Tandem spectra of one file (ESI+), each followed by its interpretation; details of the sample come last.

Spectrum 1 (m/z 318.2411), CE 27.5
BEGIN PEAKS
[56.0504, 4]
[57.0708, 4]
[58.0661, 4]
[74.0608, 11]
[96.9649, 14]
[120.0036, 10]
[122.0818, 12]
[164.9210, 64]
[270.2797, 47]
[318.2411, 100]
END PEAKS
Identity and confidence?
Ion formula C18H33NNaO2+; adduct and structure open. Another ion of the same compound would help confirm this. The spectrum may be mixed. Eluted at 1.9 min.

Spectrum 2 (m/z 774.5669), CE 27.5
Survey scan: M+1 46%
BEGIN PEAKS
[86.0972, 5] C5H12N+
[184.0738, 100] C5H15NO4P+
END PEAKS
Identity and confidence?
Likely the lipid PC 34:2;O (C42H80NO9P, [M+H]+). Eluted at 7.6 min.

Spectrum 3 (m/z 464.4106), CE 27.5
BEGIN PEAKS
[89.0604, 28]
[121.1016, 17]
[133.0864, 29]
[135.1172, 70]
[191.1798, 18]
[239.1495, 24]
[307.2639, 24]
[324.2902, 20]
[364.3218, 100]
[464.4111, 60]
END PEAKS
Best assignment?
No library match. No confident formula. Low-mass fragments fit 135.1172 C10H15+, 133.0864 C6H13O3+, 121.1016 C9H13+, 89.0604 C4H9O2+. The spectrum may be mixed. Eluted at 3.0 min.

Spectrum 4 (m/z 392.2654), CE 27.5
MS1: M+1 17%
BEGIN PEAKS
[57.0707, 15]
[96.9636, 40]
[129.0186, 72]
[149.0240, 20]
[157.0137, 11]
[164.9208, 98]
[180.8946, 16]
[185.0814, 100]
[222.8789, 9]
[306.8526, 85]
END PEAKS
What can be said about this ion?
C19H38NO7+; most likely C19H34O7 as [M+NH4]+. No structure assigned. Some main peaks are unassigned, so the spectrum may be mixed. Eluted at 2.6 min.

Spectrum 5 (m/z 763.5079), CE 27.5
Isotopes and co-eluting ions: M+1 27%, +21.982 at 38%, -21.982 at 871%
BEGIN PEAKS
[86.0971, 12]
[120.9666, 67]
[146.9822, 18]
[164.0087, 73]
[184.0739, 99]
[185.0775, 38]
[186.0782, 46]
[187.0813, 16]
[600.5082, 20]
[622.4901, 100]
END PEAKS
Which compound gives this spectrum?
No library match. No confident formula. Neutral losses: C2H8NO4P to 622.4901. Low-mass fragments fit 86.0971 C5H12N+. Eluted at 10.2 min.

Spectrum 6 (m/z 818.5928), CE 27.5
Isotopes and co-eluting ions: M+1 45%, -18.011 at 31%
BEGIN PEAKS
[86.0972, 6] C5H12N+
[184.0739, 100] C5H15NO4P+
END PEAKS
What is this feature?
Likely the lipid PC 36:2;O2 (C44H84NO10P, [M+H]+). Eluted at 6.7 min.

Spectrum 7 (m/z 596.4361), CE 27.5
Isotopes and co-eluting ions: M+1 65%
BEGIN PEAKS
[83.0863, 14] C6H11+
[89.0604, 50] C4H9O2+
[107.0861, 18] C8H11+
[121.1017, 24] C9H13+
[133.0863, 54] C6H13O3+
[135.1172, 100] C10H15+
[177.1126, 15] C8H17O4+
[191.1798, 18] C14H23+
[195.1235, 11] C8H19O5+
[239.1497, 14] C10H23O6+
END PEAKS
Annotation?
Best ion formula, uncertain: C30H62NO10+. Eluted at 3.5 min.

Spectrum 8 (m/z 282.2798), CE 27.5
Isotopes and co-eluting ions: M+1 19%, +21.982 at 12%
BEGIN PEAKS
[57.0708, 33] C4H9+
[69.0708, 54] C5H9+
[71.0863, 32] C5H11+
[83.0863, 76] C6H11+
[95.0862, 40] C7H11+
[97.1018, 62] C7H13+
[109.1017, 33] C8H13+
[164.9211, 41]
[247.2427, 38] C18H31+
[282.2797, 100] C18H36NO+ (precursor)
END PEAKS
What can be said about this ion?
C18H36NO+; most likely C18H35NO as [M+H]+. No structure assigned. Eluted at 4.6 min.

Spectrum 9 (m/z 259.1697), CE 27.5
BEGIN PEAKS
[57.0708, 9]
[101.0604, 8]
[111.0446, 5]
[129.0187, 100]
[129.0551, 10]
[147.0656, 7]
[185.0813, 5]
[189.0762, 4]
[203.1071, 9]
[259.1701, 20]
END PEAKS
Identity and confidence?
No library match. No confident formula. Low-mass fragments fit 101.0604 C5H9O2+. The spectrum may be mixed. Eluted at 5.7 min.

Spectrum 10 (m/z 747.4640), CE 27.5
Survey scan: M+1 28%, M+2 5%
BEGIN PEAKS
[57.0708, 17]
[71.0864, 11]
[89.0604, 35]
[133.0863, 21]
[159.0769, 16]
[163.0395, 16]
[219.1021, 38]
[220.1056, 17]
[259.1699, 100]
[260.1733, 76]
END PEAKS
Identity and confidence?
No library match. No confident formula. Low-mass fragments fit 159.0769 C6H11N2O3+, 133.0863 C6H13O3+, 89.0604 C4H9O2+. Eluted at 4.5 min.

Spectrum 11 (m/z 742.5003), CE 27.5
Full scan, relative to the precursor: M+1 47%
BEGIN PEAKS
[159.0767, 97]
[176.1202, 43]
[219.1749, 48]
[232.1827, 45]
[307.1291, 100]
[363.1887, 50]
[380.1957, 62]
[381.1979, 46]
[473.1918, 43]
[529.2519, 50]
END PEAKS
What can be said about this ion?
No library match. No confident formula. Low-mass fragments fit 159.0767 C6H11N2O3+. Eluted at 4.0 min.

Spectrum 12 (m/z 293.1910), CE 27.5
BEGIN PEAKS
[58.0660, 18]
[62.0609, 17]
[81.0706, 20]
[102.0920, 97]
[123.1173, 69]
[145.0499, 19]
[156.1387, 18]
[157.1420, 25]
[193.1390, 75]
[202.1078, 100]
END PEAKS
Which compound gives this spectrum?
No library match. No confident formula. Low-mass fragments fit 156.1387 C9H18NO+, 123.1173 C9H15+, 102.0920 C5H12NO+, 81.0706 C6H9+. Eluted at 0.8 min.

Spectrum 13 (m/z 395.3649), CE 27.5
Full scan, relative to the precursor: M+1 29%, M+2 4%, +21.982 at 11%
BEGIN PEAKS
[80.9485, 4]
[89.0605, 24]
[96.9624, 10]
[96.9657, 7]
[133.0865, 21]
[135.1171, 18] C10H15+
[164.9211, 5]
[197.2018, 36] C12H25N2+
[377.3534, 53] C24H45N2O+
[395.3643, 100] C24H47N2O2+ (precursor)
END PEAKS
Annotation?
Best ion formula, uncertain: C24H47N2O2+. Eluted at 0.4 min.

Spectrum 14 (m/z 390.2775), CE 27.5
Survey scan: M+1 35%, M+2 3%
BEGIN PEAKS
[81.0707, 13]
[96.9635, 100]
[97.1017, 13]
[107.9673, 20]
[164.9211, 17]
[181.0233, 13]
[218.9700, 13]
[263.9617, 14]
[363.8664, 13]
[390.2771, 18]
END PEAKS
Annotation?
Ion formula C22H41KNO2+; adduct and structure open. Another ion of the same compound would help confirm this. Some main peaks are unassigned, so the spectrum may be mixed. Eluted at 3.4 min.

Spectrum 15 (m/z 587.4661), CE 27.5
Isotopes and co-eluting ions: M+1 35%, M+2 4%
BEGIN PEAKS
[57.0708, 5] C4H9+
[65.9177, 26]
[69.0707, 6] C5H9+
[81.0706, 5] C6H9+
[95.0861, 7] C7H11+
[96.9653, 6]
[105.0341, 5] C7H5O+
[109.1017, 6] C8H13+
[285.2435, 7] C17H33O3+
[587.4660, 100] C35H64NaO5+ (precursor)
END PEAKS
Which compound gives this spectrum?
Best ion formula, uncertain: C35H64NaO5+. Eluted at 11.0 min.

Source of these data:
Organism or sample type: Homo sapiens
Acquired on: Thermo Q Exactive Orbitrap
Material: adipose tissue
Extract: acetonitrile phase (polar lipids)
Clinical group: healthy
This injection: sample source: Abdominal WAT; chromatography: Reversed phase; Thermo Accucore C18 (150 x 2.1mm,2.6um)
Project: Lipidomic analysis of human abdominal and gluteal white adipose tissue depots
